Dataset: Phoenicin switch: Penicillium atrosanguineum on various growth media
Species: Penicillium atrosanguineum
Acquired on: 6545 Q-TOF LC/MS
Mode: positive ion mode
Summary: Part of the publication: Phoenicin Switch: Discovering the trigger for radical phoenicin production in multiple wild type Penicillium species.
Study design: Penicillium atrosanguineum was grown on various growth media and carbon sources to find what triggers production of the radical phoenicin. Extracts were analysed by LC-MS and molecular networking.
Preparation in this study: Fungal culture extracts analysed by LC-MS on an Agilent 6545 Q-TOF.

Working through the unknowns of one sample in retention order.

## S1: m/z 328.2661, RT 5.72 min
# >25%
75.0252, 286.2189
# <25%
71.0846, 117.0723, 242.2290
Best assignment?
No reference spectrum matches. Ranked ion formulas (unconfirmed): C19H38NOS+ (75% of fragment height). Neutral losses: C3H6 to 286.2189. Fragments with one fitting formula: 71.0846 C5H11+.

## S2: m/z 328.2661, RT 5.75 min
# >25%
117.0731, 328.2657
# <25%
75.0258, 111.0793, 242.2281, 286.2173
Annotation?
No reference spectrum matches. Ranked ion formulas (unconfirmed): C19H38NOS+ (62% of fragment height).

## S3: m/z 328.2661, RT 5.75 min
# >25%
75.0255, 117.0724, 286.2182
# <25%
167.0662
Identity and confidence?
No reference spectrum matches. Ranked ion formulas (unconfirmed): C19H38NOS+ (74% of fragment height). Neutral losses: C3H6 to 286.2182.

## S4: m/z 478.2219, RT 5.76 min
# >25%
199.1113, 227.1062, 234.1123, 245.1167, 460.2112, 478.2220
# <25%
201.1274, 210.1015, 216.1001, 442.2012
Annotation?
Ion C28H32NO6+, likely [M+H]+ of C28H31NO6; structure open. Confidence 0.80.

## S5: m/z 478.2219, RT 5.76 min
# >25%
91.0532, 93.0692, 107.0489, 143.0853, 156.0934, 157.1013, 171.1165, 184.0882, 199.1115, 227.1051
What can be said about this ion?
Best ion formula, uncertain: C28H32NO6+. This scan alone may not settle the call. Confidence 0.61.

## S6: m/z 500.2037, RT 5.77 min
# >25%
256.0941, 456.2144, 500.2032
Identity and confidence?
Best ion formula, uncertain: C28H31NNaO6+. Another ion of the same compound would help confirm this. Confidence 0.69.

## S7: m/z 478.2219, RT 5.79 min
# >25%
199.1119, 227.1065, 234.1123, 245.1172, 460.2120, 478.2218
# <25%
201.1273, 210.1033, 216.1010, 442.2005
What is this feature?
Ion C28H32NO6+, likely [M+H]+ of C28H31NO6; structure open. Confidence 0.80.

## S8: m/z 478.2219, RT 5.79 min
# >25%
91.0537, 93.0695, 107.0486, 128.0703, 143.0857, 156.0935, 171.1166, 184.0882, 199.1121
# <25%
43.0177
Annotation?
Best ion formula, uncertain: C28H32NO6+. This scan alone may not settle the call. Confidence 0.70.

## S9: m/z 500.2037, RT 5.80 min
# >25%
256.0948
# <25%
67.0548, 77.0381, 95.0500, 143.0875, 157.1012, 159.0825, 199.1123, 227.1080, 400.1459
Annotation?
Best ion formula, uncertain: C28H31NNaO6+. Another ion of the same compound would help confirm this. Confidence 0.69.

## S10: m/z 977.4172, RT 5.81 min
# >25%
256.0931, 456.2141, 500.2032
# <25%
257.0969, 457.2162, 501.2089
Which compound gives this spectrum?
Best ion formula, uncertain: C56H62N2NaO12+. Confidence 0.64.

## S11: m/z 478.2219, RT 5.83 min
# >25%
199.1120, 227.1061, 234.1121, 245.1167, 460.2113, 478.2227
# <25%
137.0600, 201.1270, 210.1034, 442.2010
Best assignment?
Ion C28H32NO6+, likely [M+H]+ of C28H31NO6; structure open. Confidence 0.80.

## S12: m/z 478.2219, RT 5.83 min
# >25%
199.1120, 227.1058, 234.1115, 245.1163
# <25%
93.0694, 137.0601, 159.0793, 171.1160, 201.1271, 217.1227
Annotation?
Best ion formula, uncertain: C28H32NO6+. Confidence 0.72.

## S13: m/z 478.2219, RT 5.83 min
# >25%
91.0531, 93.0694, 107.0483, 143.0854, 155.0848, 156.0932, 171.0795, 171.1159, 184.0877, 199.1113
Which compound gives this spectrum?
Best ion formula, uncertain: C28H32NO6+. This scan alone may not settle the call. Confidence 0.71.

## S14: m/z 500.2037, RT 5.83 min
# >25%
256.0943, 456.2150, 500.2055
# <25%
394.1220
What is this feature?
Best ion formula, uncertain: C28H31NNaO6+. Another ion of the same compound would help confirm this. Confidence 0.71.

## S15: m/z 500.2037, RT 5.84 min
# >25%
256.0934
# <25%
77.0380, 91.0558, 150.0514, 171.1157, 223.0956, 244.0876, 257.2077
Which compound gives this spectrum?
Best ion formula, uncertain: C28H31NNaO6+. Another ion of the same compound would help confirm this. Confidence 0.70.

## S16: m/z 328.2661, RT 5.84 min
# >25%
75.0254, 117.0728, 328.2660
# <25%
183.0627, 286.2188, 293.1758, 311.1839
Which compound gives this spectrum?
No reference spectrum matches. Ranked ion formulas (unconfirmed): C19H38NOS+ (71% of fragment height). Neutral losses: C3H6 to 286.2188.

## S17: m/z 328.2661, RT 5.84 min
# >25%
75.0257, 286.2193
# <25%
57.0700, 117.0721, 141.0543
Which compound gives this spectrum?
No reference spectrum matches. Ranked ion formulas (unconfirmed): C19H38NOS+ (73% of fragment height). Neutral losses: C3H6 to 286.2193.

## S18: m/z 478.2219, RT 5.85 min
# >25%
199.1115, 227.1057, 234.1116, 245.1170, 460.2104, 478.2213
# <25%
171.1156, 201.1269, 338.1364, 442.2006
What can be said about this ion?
Ion C28H32NO6+, likely [M+H]+ of C28H31NO6; structure open. Confidence 0.80.

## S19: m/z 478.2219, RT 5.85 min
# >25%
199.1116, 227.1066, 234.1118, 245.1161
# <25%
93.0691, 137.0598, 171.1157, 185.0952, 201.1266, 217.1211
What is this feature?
Ion C28H32NO6+, likely [M+H]+ of C28H31NO6; structure open. Confidence 0.78.

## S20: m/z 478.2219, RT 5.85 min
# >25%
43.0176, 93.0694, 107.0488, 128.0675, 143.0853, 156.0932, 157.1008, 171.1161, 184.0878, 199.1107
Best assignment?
Best ion formula, uncertain: C28H32NO6+. This scan alone may not settle the call. Confidence 0.71.

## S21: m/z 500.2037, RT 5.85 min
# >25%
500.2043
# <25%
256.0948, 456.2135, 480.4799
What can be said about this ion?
Best ion formula, uncertain: C28H31NNaO6+. Confidence 0.54.

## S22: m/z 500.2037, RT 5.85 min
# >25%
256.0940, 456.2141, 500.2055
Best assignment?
Best ion formula, uncertain: C28H31NNaO6+. Another ion of the same compound would help confirm this. Confidence 0.70.

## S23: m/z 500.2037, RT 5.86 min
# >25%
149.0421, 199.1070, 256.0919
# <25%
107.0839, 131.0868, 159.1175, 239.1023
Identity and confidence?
Best ion formula, uncertain: C28H31NNaO6+. Another ion of the same compound would help confirm this. Confidence 0.71.

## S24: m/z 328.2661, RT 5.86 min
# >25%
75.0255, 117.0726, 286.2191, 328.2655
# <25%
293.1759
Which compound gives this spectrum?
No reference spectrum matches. Ranked ion formulas (unconfirmed): C19H38NOS+ (85% of fragment height). Neutral losses: C3H6 to 286.2191.

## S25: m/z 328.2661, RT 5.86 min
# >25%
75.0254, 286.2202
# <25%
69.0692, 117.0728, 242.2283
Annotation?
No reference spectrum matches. Ranked ion formulas (unconfirmed): C19H38NOS+ (73% of fragment height). Neutral losses: C3H6 to 286.2202.

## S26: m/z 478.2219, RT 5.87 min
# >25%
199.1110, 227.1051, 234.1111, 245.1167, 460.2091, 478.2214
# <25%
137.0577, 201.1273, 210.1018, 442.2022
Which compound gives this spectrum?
Ion C28H32NO6+, likely [M+H]+ of C28H31NO6; structure open. Confidence 0.80.

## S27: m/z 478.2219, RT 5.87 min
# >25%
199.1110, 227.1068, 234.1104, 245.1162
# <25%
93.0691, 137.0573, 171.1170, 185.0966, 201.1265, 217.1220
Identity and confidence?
Best ion formula, uncertain: C28H32NO6+. Confidence 0.72.

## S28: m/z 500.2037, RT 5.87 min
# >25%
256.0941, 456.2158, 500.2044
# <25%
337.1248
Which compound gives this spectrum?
Best ion formula, uncertain: C28H31NNaO6+. Another ion of the same compound would help confirm this. Confidence 0.71.

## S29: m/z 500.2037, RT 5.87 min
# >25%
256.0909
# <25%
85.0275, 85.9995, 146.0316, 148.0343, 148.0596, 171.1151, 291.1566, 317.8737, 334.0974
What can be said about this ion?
Best ion formula, uncertain: C28H31NNaO6+. Another ion of the same compound would help confirm this. Confidence 0.71.

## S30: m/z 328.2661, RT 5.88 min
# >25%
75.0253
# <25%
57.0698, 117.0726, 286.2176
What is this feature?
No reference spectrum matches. Ranked ion formulas (unconfirmed): C19H38NOS+ (71% of fragment height). Fragments with one fitting formula: 57.0698 C4H9+.
